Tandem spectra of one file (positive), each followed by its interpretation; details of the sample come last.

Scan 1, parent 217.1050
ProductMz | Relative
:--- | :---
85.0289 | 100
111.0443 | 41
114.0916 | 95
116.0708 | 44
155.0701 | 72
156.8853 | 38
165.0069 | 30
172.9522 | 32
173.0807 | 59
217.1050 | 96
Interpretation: Best ion formula, uncertain: C9H14N4NaO+. A better scan would help confirm this. RT 21 s.

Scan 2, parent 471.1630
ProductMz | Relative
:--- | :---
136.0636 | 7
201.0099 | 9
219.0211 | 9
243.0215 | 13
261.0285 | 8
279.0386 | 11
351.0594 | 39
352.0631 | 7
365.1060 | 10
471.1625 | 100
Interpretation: Best ion formula, uncertain: C20H32KO10+. This ion alone may not settle the call. RT 22 s.

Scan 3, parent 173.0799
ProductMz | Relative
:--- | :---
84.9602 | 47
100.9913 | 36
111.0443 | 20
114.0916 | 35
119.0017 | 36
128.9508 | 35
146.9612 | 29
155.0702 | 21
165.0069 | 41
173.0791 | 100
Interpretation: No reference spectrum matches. No formula scored well. RT 25 s.

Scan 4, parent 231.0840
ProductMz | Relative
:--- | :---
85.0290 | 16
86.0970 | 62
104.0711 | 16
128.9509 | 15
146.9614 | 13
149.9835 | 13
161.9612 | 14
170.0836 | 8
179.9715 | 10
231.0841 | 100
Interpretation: Best ion formula, uncertain: C9H12N4NaO2+. This ion alone may not settle the call. RT 25 s.

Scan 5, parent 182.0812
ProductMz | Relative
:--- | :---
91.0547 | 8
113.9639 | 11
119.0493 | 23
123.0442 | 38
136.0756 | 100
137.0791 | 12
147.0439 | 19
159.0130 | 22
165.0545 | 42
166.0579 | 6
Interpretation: Likely Tyrosine, NC(Cc1ccc(O)cc1)C(=O)O (C9H11NO3, [M+H]+). Likely class: Carboxylic acids and derivatives. Estimated probability 0.88. RT 26 s.
Peak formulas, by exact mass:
  165.0545: C9H9O3+ loss of NH3
  147.0439: C9H7O2+ loss of H2O + NH3
  136.0756: C8H10NO+ tyrosine immonium
  123.0442: C7H7O2+ loss of C2H5NO
  119.0493: C8H7O+ loss of CH5NO2
  91.0547: C7H7+ benzyl/tropylium
Structure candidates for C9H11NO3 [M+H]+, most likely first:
  Tyrosine, NC(Cc1ccc(O)cc1)C(=O)O: 88%
  other: 12%

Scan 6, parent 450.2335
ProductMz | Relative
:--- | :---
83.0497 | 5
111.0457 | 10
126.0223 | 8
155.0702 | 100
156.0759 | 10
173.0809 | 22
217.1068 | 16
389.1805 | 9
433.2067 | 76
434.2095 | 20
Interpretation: Likely 1,4,7,14,17,20-hexaoxacyclohexacosane-8,13,21,26-tetrone, O=C1CCCCC(=O)OCCOCCOC(=O)CCCCC(=O)OCCOCCO1 (C20H32O10, [M+NH4]+). Estimated probability 0.74. RT 27 s.
Peak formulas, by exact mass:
  433.2067: C20H33O10+ loss of NH3
  389.1805: C18H29O9+ loss of C2H7NO
  217.1068: C10H17O5+
  83.0497: C5H7O+
Structure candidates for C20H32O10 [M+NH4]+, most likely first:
  1,4,7,14,17,20-hexaoxacyclohexacosane-8,13,21,26-tetrone, O=C1CCCCC(=O)OCCOCCOC(=O)CCCCC(=O)OCCOCCO1: 74%
  other: 26%

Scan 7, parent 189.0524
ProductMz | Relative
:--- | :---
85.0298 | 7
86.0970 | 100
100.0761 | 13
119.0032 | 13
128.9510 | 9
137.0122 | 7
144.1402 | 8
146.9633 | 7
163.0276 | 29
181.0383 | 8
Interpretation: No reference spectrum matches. No formula scored well. Fragments with one fitting formula: 85.0298 C4H5O2+. RT 27 s.

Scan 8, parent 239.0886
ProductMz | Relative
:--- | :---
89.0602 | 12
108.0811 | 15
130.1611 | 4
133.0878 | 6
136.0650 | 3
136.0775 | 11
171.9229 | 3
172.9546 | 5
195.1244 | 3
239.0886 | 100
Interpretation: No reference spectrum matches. No formula scored well. Fragments with one fitting formula: 89.0602 C4H9O2+. Possible markers: 89.0602 (polyethylene glycol unit). RT 28 s.

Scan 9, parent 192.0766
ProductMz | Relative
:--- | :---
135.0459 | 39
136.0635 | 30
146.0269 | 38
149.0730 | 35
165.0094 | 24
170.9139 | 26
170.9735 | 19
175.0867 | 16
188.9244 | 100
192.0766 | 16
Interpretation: Ion formula C9H10N3O2+; adduct and structure open. A better scan would help confirm this. Some main peaks are unassigned, so the spectrum may be mixed. RT 29 s.

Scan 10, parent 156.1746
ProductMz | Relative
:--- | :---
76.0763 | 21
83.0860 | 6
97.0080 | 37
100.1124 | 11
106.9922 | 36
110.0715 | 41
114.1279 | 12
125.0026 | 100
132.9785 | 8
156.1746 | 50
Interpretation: Ion formula C10H22N+; adduct and structure open. Some main peaks are unassigned, so the spectrum may be mixed. RT 33 s.

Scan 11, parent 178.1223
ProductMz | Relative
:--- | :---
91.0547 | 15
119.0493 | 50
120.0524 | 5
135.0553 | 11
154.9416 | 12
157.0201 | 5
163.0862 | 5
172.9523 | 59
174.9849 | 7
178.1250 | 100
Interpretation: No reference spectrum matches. No formula scored well. Losses from the precursor: C3H9N to 119.0493. Fragments with one fitting formula: 91.0547 C7H7+. Possible markers: 91.0547 (benzyl or tropylium). RT 33 s.

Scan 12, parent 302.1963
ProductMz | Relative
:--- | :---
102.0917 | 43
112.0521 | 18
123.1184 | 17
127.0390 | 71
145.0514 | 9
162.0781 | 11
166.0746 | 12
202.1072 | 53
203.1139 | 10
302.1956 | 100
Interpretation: Likely formula C15H27NO5 ([M+H]+, ion C15H28NO5+). A better scan would help confirm this. Estimated probability 0.75. RT 35 s.
Peak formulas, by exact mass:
  302.1956: C15H28NO5+ precursor
  202.1072: C9H16NO4+
  127.0390: C6H7O3+
  123.1184: C9H15+
  102.0917: C5H12NO+
Structure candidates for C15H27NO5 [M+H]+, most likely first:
  CC1(C)CC(O)CC(C)(C)N1CCOC(=O)CCC(=O)O: 42%
  other: 58%

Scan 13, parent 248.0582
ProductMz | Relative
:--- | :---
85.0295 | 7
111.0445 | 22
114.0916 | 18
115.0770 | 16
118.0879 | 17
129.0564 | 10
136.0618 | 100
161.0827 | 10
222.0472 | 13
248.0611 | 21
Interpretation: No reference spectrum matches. Tentative formulas, best first: C9H14NO5S+, score 0.14. Fragments with one fitting formula: 85.0295 C4H5O2+. RT 35 s.

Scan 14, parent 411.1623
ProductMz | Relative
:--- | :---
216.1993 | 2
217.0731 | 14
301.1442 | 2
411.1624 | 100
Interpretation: Ion formula C18H28NaO9+; adduct and structure open. This ion alone may not settle the call. RT 36 s.

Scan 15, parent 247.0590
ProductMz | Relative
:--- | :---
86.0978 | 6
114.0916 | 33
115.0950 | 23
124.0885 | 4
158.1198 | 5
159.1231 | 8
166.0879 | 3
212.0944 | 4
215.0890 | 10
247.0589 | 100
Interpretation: Best ion formula, uncertain: C9H12KN4O2+. This ion alone may not settle the call. RT 36 s.

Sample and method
Source: Homo sapiens
MS platform: Q Exactive
Preparation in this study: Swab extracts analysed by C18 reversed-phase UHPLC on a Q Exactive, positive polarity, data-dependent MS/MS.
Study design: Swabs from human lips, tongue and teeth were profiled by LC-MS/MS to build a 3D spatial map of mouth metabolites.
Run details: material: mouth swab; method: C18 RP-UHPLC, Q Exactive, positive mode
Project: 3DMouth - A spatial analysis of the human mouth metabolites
Keywords: Human, Swab, Mouth, Teeth
